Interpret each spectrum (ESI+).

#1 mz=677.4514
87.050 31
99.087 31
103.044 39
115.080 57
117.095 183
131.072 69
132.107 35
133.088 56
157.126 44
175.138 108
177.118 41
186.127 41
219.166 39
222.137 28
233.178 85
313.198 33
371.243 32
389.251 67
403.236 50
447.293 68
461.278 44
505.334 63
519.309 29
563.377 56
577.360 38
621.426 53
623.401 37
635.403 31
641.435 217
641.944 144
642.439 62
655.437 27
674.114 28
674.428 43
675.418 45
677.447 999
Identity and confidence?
Precursor loses 2 H2O to 641.435, C3H6 to 635.403. Retention time: 8.8 min.

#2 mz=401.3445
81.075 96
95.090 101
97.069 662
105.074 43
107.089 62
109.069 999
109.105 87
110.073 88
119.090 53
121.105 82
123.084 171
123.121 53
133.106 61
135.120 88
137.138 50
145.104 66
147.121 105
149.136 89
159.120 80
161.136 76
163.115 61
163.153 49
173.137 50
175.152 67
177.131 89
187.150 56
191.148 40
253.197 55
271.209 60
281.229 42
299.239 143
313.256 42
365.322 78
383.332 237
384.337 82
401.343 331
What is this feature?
C27H45O2+; most likely C27H44O2 as [M+H]+. No structure assigned. Much of the strong signal is not assigned to this ion. Retention time: 8.2 min.

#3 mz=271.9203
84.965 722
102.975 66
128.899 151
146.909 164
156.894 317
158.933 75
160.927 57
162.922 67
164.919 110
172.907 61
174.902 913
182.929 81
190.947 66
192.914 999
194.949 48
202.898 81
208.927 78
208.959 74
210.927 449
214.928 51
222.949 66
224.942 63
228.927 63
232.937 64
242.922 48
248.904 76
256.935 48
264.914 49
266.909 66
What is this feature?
Likely inorganic or metal-containing ion. Retention time: 12.5 min.

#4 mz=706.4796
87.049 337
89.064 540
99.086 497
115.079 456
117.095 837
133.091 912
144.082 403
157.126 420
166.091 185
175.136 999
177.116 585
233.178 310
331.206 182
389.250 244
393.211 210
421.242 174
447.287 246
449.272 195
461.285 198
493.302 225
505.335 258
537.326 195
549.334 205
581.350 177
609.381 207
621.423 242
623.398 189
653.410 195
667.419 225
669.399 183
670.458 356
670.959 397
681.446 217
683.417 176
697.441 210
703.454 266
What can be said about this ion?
Precursor loses 2 H2O to 670.458. Retention time: 9.0 min.

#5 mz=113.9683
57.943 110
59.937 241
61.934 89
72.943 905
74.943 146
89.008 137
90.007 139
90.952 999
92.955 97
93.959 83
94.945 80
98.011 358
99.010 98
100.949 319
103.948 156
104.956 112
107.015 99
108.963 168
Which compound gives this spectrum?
Likely inorganic or metal-containing ion. Retention time: 12.4 min.

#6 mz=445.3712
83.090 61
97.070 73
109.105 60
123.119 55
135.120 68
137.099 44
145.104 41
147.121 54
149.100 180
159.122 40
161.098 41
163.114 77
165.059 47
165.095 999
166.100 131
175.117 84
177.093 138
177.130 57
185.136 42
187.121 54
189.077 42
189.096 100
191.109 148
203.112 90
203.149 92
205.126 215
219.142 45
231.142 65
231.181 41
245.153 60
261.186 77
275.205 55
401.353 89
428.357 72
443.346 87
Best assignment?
Ion formula C29H49O3+; adduct and structure open. A better scan would help confirm this. Much of the strong signal is not assigned to this ion. Retention time: 8.3 min.

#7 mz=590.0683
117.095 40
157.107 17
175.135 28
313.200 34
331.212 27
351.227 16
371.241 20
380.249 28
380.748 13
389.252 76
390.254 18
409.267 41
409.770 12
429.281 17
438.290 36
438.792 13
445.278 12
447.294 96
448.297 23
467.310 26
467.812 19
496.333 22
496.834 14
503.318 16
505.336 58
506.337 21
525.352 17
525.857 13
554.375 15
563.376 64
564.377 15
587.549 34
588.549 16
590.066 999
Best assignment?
Likely inorganic or metal-containing ion. A better scan would help confirm this. Retention time: 10.1 min.

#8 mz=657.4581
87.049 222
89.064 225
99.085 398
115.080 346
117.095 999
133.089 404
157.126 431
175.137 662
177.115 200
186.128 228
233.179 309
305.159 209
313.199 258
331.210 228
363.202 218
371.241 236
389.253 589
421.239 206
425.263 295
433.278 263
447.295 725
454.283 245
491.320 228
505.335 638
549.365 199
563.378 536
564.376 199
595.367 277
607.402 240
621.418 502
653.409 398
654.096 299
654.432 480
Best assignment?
Best ion formula, uncertain: C34H66NaO10+. The call may need more than this one scan. Much of the strong signal is not assigned to this ion. Retention time: 9.6 min.

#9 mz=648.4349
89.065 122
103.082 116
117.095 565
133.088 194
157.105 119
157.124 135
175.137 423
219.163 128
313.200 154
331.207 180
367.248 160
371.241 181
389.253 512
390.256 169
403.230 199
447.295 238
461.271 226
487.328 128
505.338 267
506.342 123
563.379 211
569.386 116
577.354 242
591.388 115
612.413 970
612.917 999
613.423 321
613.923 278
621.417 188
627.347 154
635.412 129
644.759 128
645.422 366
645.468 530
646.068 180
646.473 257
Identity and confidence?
Best ion formula, uncertain: C33H62NO11+. The call may need more than this one scan. Retention time: 8.6 min.

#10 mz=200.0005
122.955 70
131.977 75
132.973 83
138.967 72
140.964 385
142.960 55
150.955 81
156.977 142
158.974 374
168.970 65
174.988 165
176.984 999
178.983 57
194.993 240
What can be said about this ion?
Likely inorganic or metal-containing ion. Retention time: 12.5 min.

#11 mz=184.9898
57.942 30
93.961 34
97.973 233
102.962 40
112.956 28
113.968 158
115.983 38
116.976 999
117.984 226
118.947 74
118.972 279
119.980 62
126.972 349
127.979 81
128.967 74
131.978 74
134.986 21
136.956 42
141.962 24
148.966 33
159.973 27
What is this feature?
Likely inorganic or metal-containing ion. Retention time: 12.4 min.

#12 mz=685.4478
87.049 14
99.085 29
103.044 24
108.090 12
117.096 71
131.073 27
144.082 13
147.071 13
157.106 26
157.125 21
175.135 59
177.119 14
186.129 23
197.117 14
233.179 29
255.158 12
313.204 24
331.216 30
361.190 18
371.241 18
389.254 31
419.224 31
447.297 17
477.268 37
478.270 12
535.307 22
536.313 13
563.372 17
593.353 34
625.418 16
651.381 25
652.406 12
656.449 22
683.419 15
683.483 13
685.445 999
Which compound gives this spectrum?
No annotation. Retention time: 8.2 min.

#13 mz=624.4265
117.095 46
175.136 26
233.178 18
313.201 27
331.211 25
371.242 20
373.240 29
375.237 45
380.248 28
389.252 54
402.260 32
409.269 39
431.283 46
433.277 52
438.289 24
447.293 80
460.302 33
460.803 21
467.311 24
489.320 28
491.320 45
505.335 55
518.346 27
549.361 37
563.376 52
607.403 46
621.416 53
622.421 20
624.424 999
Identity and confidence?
Precursor loses NH3 to 607.403. Tentative formulas, best first: C33H58N3O8+ 0.20. Retention time: 10.2 min.

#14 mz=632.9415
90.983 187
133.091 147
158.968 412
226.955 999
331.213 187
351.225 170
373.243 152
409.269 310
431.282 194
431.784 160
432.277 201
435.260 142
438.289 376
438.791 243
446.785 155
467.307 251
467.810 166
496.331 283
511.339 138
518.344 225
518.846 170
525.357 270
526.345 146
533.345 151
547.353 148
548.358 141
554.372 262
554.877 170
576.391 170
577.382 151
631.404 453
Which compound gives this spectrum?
Likely inorganic or metal-containing ion. A better scan would help confirm this. Retention time: 11.9 min.

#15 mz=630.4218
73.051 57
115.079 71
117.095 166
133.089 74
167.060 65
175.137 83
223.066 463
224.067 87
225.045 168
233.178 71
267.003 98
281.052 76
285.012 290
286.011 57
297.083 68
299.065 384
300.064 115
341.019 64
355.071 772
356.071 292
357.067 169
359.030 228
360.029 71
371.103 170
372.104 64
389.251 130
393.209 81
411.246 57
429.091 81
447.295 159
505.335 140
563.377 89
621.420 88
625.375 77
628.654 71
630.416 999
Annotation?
Likely siloxane background ion. Retention time: 9.0 min.

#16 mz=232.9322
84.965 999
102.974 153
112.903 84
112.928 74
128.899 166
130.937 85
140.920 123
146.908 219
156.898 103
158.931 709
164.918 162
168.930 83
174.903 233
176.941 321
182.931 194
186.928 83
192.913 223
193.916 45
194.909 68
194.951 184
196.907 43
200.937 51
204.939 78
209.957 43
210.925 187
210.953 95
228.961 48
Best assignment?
Likely inorganic or metal-containing ion. Retention time: 12.4 min.

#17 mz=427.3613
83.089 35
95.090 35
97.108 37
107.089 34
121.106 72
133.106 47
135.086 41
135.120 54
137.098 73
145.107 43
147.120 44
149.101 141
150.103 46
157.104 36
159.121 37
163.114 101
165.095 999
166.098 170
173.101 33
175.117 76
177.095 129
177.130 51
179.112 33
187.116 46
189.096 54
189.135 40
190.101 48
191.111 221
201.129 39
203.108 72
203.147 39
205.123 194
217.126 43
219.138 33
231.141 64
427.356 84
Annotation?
Ion formula C29H47O2+; adduct and structure open. A better scan would help confirm this. Much of the strong signal is not assigned to this ion. Retention time: 8.3 min.

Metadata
Organism: Mus musculus
Mass spectrometer: impact
Sample: material: feces; extract: 50% methanol; time: day 90 post-infection; infection phase: post; latitude and longitude as deposited: 32.84 N, 117.26 W; method: LC-MS C18 positive ESI, maXis Impact; treatment: uninfected control; health: healthy
